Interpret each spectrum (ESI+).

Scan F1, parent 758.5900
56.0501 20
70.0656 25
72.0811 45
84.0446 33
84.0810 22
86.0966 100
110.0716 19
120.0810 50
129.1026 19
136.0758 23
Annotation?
Low-mass fragments fit 136.0758 C8H10NO+, 120.0810 C8H10N+, 110.0716 C5H8N3+, 86.0966 C5H12N+, 84.0810 C5H10N+, 84.0446 C4H6NO+, 72.0811 C4H10N+, 70.0656 C4H8N+, 56.0501 C3H6N+. Often a marker: 136.0758 (tyrosine immonium), 120.0810 (phenylalanine immonium), 110.0716 (histidine immonium); isomers are possible. Tentative formulas, best first: C41H80N3O9+, score 0.13. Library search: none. Elutes at 309 s.

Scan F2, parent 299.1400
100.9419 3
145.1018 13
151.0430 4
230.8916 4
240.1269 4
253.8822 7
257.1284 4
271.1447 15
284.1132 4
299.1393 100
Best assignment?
Best ion formula, uncertain: C17H19N2O3+. This scan alone may not settle the call. Estimated probability 0.87. Elutes at 313 s.
Peak formulas, by exact mass: m/z 299.1393 precursor; m/z 271.1447 C16H19N2O2+ loss of CO; m/z 257.1284 C15H17N2O2+ loss of C2H2O; m/z 240.1269 C15H16N2O+•; m/z 145.1018 C11H13+

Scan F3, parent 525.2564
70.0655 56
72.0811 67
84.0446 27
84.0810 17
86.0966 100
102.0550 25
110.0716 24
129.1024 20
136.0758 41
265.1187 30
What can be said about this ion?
Best ion formula, uncertain: C24H37N4O9+. This ion alone may not settle the call. Estimated probability 0.80. Elutes at 130 s.
Peak formulas, by exact mass: m/z 265.1187 C13H17N2O4+; m/z 136.0758 C8H10NO+; m/z 110.0716 C5H8N3+; m/z 102.0550 C4H8NO2+; m/z 86.0966 C5H12N+; m/z 84.0810 C5H10N+; m/z 84.0446 C4H6NO+; m/z 72.0811 C4H10N+; m/z 70.0655 C4H8N+

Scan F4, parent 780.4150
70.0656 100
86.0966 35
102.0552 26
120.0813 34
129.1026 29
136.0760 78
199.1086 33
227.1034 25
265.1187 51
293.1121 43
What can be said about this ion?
Low-mass fragments fit 136.0760 C8H10NO+, 120.0813 C8H10N+, 102.0552 C4H8NO2+, 86.0966 C5H12N+, 70.0656 C4H8N+. Often a marker: 136.0760 (tyrosine immonium), 120.0813 (phenylalanine immonium), 86.0966 (leucine or isoleucine immonium); isomers are possible. No formula scored well. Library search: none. Elutes at 132 s.

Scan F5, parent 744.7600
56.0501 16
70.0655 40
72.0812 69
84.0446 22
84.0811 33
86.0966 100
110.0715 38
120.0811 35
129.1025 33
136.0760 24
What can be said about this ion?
Low-mass fragments fit 136.0760 C8H10NO+, 120.0811 C8H10N+, 86.0966 C5H12N+, 84.0811 C5H10N+, 84.0446 C4H6NO+, 72.0812 C4H10N+, 70.0655 C4H8N+, 56.0501 C3H6N+. Often a marker: 136.0760 (tyrosine immonium), 120.0811 (phenylalanine immonium), 86.0966 (leucine or isoleucine immonium); isomers are possible. Tentative formulas, best first: C50H98NO2+, score 0.84. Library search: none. Elutes at 286 s.

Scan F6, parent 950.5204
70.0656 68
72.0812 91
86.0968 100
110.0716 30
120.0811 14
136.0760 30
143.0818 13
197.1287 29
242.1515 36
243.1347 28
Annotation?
Low-mass fragments fit 143.0818 C6H11N2O2+, 136.0760 C8H10NO+, 120.0811 C8H10N+, 110.0716 C5H8N3+, 86.0968 C5H12N+, 72.0812 C4H10N+, 70.0656 C4H8N+. Often a marker: 136.0760 (tyrosine immonium), 110.0716 (histidine immonium), 86.0968 (leucine or isoleucine immonium); isomers are possible. No formula scored well. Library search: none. Elutes at 211 s.

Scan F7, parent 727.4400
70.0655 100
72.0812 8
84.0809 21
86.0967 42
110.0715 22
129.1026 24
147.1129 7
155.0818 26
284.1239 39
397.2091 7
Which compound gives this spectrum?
Low-mass fragments fit 155.0818 C7H11N2O2+, 147.1129 C6H15N2O2+, 110.0715 C5H8N3+, 86.0967 C5H12N+, 84.0809 C5H10N+, 72.0812 C4H10N+, 70.0655 C4H8N+. Often a marker: 110.0715 (histidine immonium), 86.0967 (leucine or isoleucine immonium), 84.0809 (lysine or pipecolate immonium); isomers are possible. No formula scored well. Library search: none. Elutes at 139 s.

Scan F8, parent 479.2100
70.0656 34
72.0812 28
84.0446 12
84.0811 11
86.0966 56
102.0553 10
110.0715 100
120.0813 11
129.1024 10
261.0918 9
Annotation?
Low-mass fragments fit 120.0813 C8H10N+, 110.0715 C5H8N3+, 102.0553 C4H8NO2+, 86.0966 C5H12N+, 84.0811 C5H10N+, 84.0446 C4H6NO+, 72.0812 C4H10N+, 70.0656 C4H8N+. Often a marker: 110.0715 (histidine immonium), 86.0966 (leucine or isoleucine immonium), 70.0656 (proline immonium); isomers are possible. No formula scored well. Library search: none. Elutes at 103 s.

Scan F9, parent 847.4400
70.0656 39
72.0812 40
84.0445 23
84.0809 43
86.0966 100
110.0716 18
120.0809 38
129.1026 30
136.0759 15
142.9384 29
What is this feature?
Low-mass fragments fit 136.0759 C8H10NO+, 120.0809 C8H10N+, 110.0716 C5H8N3+, 86.0966 C5H12N+, 84.0809 C5H10N+, 84.0445 C4H6NO+, 72.0812 C4H10N+, 70.0656 C4H8N+. Often a marker: 136.0759 (tyrosine immonium), 120.0809 (phenylalanine immonium), 110.0716 (histidine immonium); isomers are possible. No formula scored well. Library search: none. Elutes at 296 s.

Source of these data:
Sample origin: Mus musculus
MS platform: Q Exactive
Method: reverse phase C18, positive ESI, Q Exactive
Extract: methanol-water (1:1)
Material: ileum
Study: ABX 3D Mouse Plates 1-16
Tags: 3DMouse
Accession: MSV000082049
